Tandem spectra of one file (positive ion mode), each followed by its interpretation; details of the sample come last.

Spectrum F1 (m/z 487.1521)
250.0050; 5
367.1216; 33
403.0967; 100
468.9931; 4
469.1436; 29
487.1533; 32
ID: Ranked ion formulas (unconfirmed): C18H28N2NaO12+ (score 0.79, explains 76%); C24H30Cl2N2NaO3+ (score 0.11, explains 81%). The first would be C18H28N2O12 as [M+Na]+. Assuming C18H28N2NaO12+: main product ions: 469.1436 C18H26N2NaO11+, 250.0050 C3H8NO12+. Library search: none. RT 286 s.

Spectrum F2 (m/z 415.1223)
120.0444; 4 = C7H6NO+
128.0620; 4
137.0052; 12 = C7H5OS+
143.0852; 7 = C11H11+
153.0695; 18
171.0804; 9 = C12H11O+
178.0324; 4 = C9H8NOS+
180.0679; 4
181.0645; 16 = C13H9O+
199.0746; 2 = C13H11O2+
203.0366; 5
208.0423; 43 = C10H10NO2S+
210.0378; 4 = C13H8NS+
215.0367; 17
216.0448; 36
217.0528; 21
243.0315; 31
340.9890; 3
361.0742; 4 = C19H13N4O2S+ loss of C4H6
369.1153; 12 = C22H17N4S+ loss of CH2O2
397.1104; 10 = C23H17N4OS+ loss of H2O
415.1205; 100 = C23H19N4O2S+ (precursor)
ID: Likely formula C23H18N4O2S ([M+H]+, ion C23H19N4O2S+). Estimated probability 0.81. RT 279 s.

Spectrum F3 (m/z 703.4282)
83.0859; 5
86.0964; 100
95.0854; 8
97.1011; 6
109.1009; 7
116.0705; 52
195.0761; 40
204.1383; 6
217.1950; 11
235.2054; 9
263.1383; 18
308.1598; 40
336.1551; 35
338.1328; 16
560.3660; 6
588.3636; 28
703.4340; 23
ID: Small ions: 116.0705 C5H10NO2+, 109.1009 C8H13+, 97.1011 C7H13+, 95.0854 C7H11+, 86.0964 C5H12N+. Possible markers: 86.0964 (leucine or isoleucine immonium). No confident formula. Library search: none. RT 274 s.

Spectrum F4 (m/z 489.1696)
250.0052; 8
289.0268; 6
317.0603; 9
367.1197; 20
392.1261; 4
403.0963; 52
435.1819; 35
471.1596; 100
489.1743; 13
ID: Precursor loses H2O to 471.1596. Ranked ion formulas (unconfirmed): C24H27ClFN4O4+ (score 0.19, explains 86%). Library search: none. RT 260 s.

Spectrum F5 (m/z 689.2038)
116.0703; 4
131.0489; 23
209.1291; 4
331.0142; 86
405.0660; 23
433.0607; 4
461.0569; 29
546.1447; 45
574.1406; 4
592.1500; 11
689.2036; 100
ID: Ranked ion formulas (unconfirmed): C28H37N2O18+ (score 0.26, explains 95%). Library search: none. RT 273 s.

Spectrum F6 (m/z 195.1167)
80.9401; 1
89.0597; 13
112.9784; 2
130.9893; 2
133.0851; 3
135.0436; 3
136.0474; 14
136.0865; 3
148.9779; 2
153.0692; 10 = C12H9+ loss of C3H6
165.0697; 21 = C13H9+ loss of C2H6
166.0771; 3 = C13H10+•
167.0855; 11 = C13H11+ loss of C2H4
179.0852; 2 = C14H11+ loss of CH4
180.0931; 20 = C14H12+•
195.1174; 100 = C15H15+ (precursor)
ID: The ion is C15H15+. A better scan would help confirm this. Estimated probability 0.98. RT 287 s.

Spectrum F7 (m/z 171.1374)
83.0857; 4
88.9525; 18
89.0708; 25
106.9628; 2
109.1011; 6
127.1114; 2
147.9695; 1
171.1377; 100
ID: Likely formula C10H18O2 ([M+H]+, ion C10H19O2+). RT 264 s.

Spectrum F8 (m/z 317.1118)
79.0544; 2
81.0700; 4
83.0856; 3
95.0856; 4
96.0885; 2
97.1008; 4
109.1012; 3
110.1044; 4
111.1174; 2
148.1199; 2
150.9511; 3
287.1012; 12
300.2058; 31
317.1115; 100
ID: Precursor loses CH2O to 287.1012. Small ions: 111.1174 C8H15+, 109.1012 C8H13+, 97.1008 C7H13+, 95.0856 C7H11+, 83.0856 C6H11+, 81.0700 C6H9+, 79.0544 C6H7+. No confident formula. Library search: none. RT 282 s.

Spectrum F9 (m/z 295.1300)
81.0702; 6 = C6H9+
99.0800; 4 = C6H11O+ loss of C11H9NaO2
263.1047; 18 = C16H16NaO2+ loss of CH4O
295.1300; 100 = C17H20NaO3+ (precursor)
ID: Ion formula probably C17H20NaO3+. Estimated probability 0.80. RT 281 s.

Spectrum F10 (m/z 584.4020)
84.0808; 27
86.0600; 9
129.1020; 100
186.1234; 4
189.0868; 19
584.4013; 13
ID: Small ions: 129.1020 C6H13N2O+, 86.0600 C4H8NO+, 84.0808 C5H10N+. Possible markers: 84.0808 (lysine or pipecolate immonium). Ranked ion formulas (unconfirmed): C29H54N5O7+ (score 0.19, explains 100%). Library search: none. RT 265 s.

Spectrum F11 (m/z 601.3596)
84.0445; 4 = C4H6NO+
86.0600; 4 = C4H8NO+
129.0657; 13 = C5H9N2O2+
130.0497; 10 = C5H8NO3+
136.0755; 28 = C8H10NO+
202.0861; 3 = C12H12NO2+
247.1069; 3 = C13H15N2O3+
264.1338; 39 = C13H18N3O3+
330.1442; 16 = C17H20N3O4+
375.1663; 16 = C18H23N4O5+
393.1762; 4 = C18H25N4O6+
583.3481; 4 = C32H47N4O6+ loss of H2O
601.3591; 100 = C32H49N4O7+ (precursor)
ID: Ion formula probably C32H49N4O7+. Estimated probability 0.70. RT 272 s.

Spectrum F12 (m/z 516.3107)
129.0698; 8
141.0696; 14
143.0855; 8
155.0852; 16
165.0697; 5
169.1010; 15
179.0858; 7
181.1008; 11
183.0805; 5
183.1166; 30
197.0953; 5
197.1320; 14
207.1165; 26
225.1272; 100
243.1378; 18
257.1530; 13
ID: Ranked ion formulas (unconfirmed): C33H42NO4+ (score 0.78, explains 98%). Assuming C33H42NO4+: assigned ions: 257.1530 C17H21O2+, 243.1378 C16H19O2+, 225.1272 C16H17O+, 207.1165 C16H15+, 197.1320 C15H17+, 197.0953 C14H13O+, 183.1166 C14H15+, 183.0805 C13H11O+, 181.1008 C14H13+, 179.0858 C14H11+, 169.1010 C13H13+, 165.0697 C13H9+, 155.0852 C12H11+, 143.0855 C11H11+, 141.0696 C11H9+, 129.0698 C10H9+. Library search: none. RT 271 s.

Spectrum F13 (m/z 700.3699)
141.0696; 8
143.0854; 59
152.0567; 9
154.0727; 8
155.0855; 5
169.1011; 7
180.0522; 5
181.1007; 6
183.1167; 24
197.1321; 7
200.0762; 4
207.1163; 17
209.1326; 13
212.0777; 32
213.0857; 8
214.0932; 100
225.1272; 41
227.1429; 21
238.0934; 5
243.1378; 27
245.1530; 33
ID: Small ions: 169.1011 C13H13+, 143.0854 C11H11+, 141.0696 C11H9+. No confident formula. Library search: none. RT 277 s.

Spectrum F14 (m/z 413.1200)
100.0214; 26 = C4H6NS+
112.0755; 5 = C6H10NO+
137.0053; 49 = C7H5OS+
140.0703; 9 = C7H10NO2+
146.0269; 22 = C5H8NO2S+
172.0422; 18 = C7H10NO2S+
172.0966; 17 = C8H14NO3+
178.0322; 4 = C9H8NOS+
180.0478; 5 = C9H10NOS+
190.0318; 26 = C10H8NOS+
206.0267; 42 = C10H8NO2S+
208.0424; 100 = C10H10NO2S+
220.0424; 5 = C11H10NO2S+ loss of C7H15NO3S
222.0040; 5 = C10H8NOS2+ loss of C8H17NO4
228.0685; 13 = C10H14NO3S+ loss of C8H11NO2S
234.0788; 9 = C9H16NO4S+ loss of C9H9NOS
248.0191; 7 = C12H10NOS2+ loss of C6H15NO4
279.0612; 12 = C13H15N2OS2+ loss of C5H10O4
367.0555; 6
381.0935; 21 = C17H21N2O4S2+ loss of CH4O
395.0661; 12
395.1097; 21 = C18H23N2O4S2+ loss of H2O
ID: Ion formula probably C18H25N2O5S2+. Estimated probability 0.84. RT 287 s.

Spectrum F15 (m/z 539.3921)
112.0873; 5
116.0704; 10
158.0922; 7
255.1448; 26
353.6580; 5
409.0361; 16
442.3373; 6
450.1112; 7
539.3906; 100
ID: Small ions: 158.0922 C6H12N3O2+, 116.0704 C5H10NO2+. No confident formula. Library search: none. RT 285 s.

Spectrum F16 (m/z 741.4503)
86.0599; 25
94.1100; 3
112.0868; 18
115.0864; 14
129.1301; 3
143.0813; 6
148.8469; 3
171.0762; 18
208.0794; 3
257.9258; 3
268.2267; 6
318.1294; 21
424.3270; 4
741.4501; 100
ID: Small ions: 171.0762 C7H11N2O3+, 143.0813 C6H11N2O2+, 115.0864 C5H11N2O+, 112.0868 C5H10N3+, 86.0599 C4H8NO+. No confident formula. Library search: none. RT 265 s.

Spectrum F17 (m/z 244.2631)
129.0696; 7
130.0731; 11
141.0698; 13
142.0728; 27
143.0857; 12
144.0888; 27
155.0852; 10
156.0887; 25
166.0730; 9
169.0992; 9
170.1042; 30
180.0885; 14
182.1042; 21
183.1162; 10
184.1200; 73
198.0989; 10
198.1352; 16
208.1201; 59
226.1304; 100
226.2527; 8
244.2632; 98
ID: Ion formula probably C15H34NO+. Much of the strong signal is not assigned to this ion. RT 284 s.

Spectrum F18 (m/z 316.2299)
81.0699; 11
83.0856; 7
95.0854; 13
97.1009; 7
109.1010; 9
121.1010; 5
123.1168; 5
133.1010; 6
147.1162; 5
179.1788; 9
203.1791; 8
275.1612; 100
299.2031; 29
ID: Precursor loses NH3 to 299.2031. Small ions: 123.1168 C9H15+, 109.1010 C8H13+, 97.1009 C7H13+, 95.0854 C7H11+, 83.0856 C6H11+, 81.0699 C6H9+. No confident formula. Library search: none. RT 284 s.

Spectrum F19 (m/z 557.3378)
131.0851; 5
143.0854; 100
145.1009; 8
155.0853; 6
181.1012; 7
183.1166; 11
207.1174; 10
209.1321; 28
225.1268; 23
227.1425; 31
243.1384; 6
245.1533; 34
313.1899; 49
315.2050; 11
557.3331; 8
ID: Small ions: 155.0853 C12H11+, 145.1009 C11H13+, 143.0854 C11H11+, 131.0851 C10H11+. Ranked ion formulas (unconfirmed): C35H45N2O4+ (score 0.14, explains 100%). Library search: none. RT 274 s.

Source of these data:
Species: Pseudomonas
Instrument: Q Exactive
This injection: fraction: 18
Data set: Fractions Pseudomonas
